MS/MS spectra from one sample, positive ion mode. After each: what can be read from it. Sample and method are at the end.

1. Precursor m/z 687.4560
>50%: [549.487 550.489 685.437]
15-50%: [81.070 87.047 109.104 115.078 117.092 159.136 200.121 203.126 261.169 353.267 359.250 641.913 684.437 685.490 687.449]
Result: Small ions: 81.070 C6H9+. No confident formula. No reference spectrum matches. RT = 590 s

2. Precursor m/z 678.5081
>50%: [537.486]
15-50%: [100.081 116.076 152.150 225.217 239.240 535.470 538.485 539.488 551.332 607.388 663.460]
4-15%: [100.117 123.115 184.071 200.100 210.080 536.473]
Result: Ion formula probably C36H73NO8P+. RT = 542 s

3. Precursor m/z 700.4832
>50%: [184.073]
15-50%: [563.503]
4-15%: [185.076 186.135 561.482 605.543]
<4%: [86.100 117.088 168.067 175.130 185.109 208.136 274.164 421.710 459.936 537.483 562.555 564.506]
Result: Ion formula probably C36H72NNaO8P+. Another ion of the same compound would help confirm this. RT = 545 s.
Peak formulas, by exact mass: m/z 561.482 C34H66NaO4+ | m/z 563.503 C34H68NaO4+

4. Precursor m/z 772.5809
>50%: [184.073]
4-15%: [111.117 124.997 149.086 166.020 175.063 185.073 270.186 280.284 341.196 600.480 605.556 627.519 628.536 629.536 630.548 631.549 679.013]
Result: Ion formula probably C43H83NO8P+. RT = 540 s.
Peak formulas, by exact mass: m/z 111.117 C8H15+ | m/z 270.186 C18H24NO+ | m/z 630.548 C40H72NO4+

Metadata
MS platform: maXis
Study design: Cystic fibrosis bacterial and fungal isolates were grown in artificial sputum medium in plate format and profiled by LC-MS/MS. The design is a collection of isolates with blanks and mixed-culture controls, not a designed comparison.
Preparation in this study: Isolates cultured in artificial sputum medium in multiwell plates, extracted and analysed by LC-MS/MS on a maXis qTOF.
Run details: run type: pooled QC
Data set: CF Strains ASM Media
Keywords: Cystic Fibrosis, isolates, pathogen
